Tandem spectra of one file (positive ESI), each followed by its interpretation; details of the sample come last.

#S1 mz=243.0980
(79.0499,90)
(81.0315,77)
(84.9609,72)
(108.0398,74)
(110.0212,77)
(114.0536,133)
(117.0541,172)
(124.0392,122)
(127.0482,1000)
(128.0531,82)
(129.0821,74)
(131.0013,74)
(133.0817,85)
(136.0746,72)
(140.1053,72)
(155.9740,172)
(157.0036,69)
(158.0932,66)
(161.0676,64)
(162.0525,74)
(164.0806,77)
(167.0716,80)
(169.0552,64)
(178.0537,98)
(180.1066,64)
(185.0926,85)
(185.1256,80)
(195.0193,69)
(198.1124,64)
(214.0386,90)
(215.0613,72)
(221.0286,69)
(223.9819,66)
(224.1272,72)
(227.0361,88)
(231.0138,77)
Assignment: Composition C10H15N2O5+; not identified further. RT = 1.4 min

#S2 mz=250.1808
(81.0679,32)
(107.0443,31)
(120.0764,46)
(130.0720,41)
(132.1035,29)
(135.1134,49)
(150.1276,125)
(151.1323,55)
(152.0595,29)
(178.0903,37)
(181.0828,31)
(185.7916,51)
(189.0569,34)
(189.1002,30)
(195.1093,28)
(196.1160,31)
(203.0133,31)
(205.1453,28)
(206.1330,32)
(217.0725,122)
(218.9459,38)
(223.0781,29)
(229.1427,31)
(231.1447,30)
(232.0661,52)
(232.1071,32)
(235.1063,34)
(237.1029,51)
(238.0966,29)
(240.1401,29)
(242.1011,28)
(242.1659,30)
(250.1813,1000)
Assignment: Composition C15H24NO2+; not identified further. RT = 2.8 min

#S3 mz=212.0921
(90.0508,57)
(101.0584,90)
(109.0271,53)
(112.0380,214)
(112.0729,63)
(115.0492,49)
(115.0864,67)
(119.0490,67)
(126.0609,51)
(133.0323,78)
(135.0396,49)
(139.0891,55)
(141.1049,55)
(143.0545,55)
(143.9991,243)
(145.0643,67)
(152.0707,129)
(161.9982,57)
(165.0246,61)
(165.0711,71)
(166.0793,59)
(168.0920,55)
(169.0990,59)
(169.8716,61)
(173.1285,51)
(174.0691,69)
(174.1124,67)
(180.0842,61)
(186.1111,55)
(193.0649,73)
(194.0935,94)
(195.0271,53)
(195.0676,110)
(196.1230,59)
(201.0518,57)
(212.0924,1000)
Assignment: Best ion formula, uncertain: C10H14NO4+. A better scan would help confirm this. RT = 1.5 min

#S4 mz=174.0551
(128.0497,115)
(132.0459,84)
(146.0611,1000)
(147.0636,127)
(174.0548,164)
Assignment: Composition C10H8NO2+; not identified further. A better scan would help confirm this. RT = 2.5 min

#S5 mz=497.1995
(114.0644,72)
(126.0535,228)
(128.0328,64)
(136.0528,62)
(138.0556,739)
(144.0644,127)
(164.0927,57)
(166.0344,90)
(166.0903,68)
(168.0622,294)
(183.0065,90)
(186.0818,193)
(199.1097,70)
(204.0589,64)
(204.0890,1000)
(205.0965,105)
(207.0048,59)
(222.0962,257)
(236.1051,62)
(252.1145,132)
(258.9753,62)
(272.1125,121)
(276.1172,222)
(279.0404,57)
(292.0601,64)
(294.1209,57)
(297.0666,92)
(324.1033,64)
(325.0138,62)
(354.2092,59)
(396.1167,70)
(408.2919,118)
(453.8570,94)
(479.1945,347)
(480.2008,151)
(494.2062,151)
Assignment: Tentatively (NAG)(NAM)-None, CC(=O)NC1C(OC2C(CO)OC(O)C(NC(C)=O)C2OC(C)C(=O)O)OC(CO)C(O)C1O or a related isomer (C19H32N2O13, [M+H]+). Likely class: Organooxygen compounds. Estimated probability 0.58. RT = 1.1 min.
Peak formulas, by exact mass: 325.0138 C8H9N2O12+; 272.1125 C12H18NO6+; 252.1145 C17H16O2+•; 222.0962 C8H16NO6+; 205.0965 C11H13N2O2+; 204.0890 C11H12N2O2+•; 166.0344 C4H8NO6+; 138.0556 C7H8NO2+
Ranked candidates for C19H32N2O13 [M+H]+: (NAG)(NAM)-None, CC(=O)NC1C(OC2C(CO)OC(O)C(NC(C)=O)C2OC(C)C(=O)O)OC(CO)C(O)C1O, p=0.31; beta-MurNAc-(1->4)-GlcpNAc, CC(=O)NC1C(O)OC(CO)C(OC2OC(CO)C(O)C(OC(C)C(=O)O)C2NC(C)=O)C1O, p=0.24; CC(=O)NC1C(OC(=O)C(C)OC2C(O)C(CO)OC(O)C2NC(C)=O)OC(CO)C(O)C1O, p=0.04; CC(=O)NC1C(OC2C(O)C(CO)OC(OC(C=O)CO)C2NC(C)=O)OC(CO)C(O)C1O, p=0.04; none of these, p=0.37

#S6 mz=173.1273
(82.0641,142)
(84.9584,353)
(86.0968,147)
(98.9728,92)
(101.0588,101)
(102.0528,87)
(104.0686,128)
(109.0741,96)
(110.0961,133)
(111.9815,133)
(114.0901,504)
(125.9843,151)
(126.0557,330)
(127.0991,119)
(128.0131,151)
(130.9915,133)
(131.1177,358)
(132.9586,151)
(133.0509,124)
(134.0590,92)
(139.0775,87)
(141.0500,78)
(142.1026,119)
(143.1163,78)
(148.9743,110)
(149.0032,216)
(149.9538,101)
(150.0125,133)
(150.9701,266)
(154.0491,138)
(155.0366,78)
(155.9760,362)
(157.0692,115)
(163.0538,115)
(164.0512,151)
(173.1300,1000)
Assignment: Mass differences fit CH2O to 143.1163, C3H9NO2 to 82.0641. Low-mass fragments fit 110.0961 C7H12N+, 86.0968 C5H12N+. Often a marker: 86.0968 (leucine or isoleucine immonium); isomers are possible. No formula scored well. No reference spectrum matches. RT = 1.0 min

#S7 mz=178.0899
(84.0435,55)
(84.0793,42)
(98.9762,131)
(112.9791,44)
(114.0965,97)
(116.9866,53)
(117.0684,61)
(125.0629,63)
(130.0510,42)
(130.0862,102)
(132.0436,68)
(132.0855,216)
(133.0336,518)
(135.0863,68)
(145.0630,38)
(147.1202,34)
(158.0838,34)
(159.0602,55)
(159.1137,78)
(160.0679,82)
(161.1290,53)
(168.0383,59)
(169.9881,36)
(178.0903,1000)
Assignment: Likely formula C7H15NO2S ([M+H]+, ion C7H16NO2S+). RT = 0.6 min

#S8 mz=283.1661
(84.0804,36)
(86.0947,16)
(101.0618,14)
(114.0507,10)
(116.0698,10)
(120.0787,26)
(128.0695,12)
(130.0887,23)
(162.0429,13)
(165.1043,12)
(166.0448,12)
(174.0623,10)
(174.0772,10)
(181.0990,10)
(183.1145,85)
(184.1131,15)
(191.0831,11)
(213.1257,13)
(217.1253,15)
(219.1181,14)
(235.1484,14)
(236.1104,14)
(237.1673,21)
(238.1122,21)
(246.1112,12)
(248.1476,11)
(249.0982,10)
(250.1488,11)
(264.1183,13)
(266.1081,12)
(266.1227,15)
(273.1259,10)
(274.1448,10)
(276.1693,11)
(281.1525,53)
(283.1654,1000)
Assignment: Best ion formula, uncertain: C14H23N2O4+. This ion alone may not settle the call. RT = 2.0 min

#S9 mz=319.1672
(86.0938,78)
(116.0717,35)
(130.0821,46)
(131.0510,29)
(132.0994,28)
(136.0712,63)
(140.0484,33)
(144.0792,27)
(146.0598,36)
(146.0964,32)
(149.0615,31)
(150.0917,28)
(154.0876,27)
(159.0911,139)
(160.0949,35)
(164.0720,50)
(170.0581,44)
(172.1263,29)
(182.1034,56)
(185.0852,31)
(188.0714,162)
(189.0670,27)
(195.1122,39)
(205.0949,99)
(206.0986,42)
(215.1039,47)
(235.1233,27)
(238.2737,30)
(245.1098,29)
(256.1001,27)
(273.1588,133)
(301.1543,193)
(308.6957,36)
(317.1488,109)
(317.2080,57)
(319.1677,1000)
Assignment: Low-mass fragments fit 159.0911 C10H11N2+, 150.0917 C9H12NO+, 146.0964 C10H12N+. Often a marker: 159.0911 (tryptophan immonium); isomers are possible. Candidate ion formulas, none certain: C17H23N2O4+ (score 0.48, explains 48%). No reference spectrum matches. RT = 2.8 min

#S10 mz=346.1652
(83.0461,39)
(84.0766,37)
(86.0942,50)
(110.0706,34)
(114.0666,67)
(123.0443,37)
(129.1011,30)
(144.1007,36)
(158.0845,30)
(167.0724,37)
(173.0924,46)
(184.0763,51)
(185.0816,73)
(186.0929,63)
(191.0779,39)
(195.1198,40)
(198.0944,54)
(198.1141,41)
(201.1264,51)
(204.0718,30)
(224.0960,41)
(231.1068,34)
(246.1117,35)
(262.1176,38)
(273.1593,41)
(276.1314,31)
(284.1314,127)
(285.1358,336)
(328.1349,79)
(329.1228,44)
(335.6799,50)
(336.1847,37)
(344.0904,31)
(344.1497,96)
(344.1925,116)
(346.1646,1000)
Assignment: Low-mass fragments fit 123.0443 C7H7O2+, 110.0706 C5H8N3+. No formula scored well. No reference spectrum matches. RT = 2.0 min

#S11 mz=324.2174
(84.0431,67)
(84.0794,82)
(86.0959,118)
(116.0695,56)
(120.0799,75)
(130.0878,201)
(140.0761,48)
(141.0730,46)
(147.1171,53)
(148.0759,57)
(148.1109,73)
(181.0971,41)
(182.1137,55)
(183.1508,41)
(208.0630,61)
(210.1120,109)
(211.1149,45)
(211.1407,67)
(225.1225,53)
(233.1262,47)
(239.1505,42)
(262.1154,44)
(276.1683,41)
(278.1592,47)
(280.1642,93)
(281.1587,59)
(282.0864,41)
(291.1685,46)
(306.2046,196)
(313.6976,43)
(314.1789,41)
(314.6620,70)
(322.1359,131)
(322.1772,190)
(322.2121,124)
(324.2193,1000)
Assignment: Low-mass fragments fit 147.1171 C11H15+, 120.0799 C8H10N+, 86.0959 C5H12N+. Often a marker: 120.0799 (phenylalanine immonium), 86.0959 (leucine or isoleucine immonium); isomers are possible. No formula scored well. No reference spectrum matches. RT = 2.2 min

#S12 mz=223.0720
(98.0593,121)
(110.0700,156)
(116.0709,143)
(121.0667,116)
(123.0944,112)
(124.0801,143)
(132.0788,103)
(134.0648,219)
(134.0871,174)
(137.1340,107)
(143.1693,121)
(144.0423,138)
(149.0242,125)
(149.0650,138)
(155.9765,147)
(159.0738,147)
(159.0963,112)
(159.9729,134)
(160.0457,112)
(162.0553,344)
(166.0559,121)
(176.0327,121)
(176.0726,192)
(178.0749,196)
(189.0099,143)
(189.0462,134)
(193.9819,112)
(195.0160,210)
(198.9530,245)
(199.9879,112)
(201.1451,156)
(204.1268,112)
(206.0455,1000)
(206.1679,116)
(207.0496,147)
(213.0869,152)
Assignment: Best ion formula, uncertain: C10H11N2O4+. Much of the strong signal is not assigned to this ion. RT = 1.2 min

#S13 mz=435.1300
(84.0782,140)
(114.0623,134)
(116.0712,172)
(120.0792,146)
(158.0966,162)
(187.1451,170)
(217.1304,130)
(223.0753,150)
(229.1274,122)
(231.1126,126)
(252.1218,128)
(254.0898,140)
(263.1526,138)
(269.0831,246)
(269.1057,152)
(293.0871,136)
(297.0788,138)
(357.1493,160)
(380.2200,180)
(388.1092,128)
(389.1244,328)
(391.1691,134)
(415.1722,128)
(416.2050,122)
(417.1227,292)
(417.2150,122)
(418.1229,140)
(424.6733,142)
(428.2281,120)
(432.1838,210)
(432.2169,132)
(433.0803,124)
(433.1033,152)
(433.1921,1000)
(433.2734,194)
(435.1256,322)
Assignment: Mass differences fit CH2O2 to 389.1244. Low-mass fragments fit 158.0966 C11H12N+, 116.0712 C5H10NO2+. No formula scored well. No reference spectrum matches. RT = 2.2 min

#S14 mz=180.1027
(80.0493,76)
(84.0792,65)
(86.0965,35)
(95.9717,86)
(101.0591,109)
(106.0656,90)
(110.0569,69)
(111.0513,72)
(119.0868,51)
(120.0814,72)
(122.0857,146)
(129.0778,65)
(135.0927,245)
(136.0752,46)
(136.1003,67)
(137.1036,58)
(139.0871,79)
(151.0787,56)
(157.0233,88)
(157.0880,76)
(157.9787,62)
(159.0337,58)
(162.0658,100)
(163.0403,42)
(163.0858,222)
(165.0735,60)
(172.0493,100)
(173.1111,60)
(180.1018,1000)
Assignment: Best ion formula, uncertain: C10H14NO2+. Possibly formed in the source. RT = 2.4 min

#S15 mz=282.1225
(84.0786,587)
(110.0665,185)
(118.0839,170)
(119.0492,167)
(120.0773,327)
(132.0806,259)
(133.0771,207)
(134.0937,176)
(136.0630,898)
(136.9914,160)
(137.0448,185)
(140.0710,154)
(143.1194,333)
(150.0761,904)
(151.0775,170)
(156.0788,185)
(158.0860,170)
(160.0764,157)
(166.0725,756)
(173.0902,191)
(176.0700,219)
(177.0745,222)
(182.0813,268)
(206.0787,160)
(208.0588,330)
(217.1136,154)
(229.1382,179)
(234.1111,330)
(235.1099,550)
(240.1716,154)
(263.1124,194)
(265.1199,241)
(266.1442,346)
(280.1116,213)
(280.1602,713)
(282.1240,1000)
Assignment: Mass differences fit C6H10O4 to 136.0630. Low-mass fragments fit 140.0710 C7H10NO2+, 132.0806 C9H10N+. No formula scored well. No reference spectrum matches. RT = 1.7 min

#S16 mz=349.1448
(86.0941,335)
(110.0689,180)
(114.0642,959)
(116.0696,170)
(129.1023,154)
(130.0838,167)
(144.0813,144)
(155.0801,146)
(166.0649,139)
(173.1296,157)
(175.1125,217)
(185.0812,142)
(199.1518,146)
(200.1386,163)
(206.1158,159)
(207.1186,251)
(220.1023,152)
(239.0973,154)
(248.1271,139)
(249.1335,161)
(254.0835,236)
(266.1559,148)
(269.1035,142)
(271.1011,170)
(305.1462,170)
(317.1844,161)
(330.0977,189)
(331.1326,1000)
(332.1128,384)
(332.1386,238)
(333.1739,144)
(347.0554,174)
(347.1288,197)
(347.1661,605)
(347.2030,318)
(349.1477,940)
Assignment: Mass differences fit H2O to 331.1326, C5H7NO3 to 220.1023. Low-mass fragments fit 144.0813 C10H10N+, 129.1023 C6H13N2O+. No formula scored well. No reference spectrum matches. RT = 2.2 min

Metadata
Sample origin: Mus musculus
MS platform: maXis
Preparation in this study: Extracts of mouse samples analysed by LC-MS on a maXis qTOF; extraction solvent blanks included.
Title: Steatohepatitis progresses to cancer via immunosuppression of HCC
Tags: HCC, NAFLD, NASH
Repository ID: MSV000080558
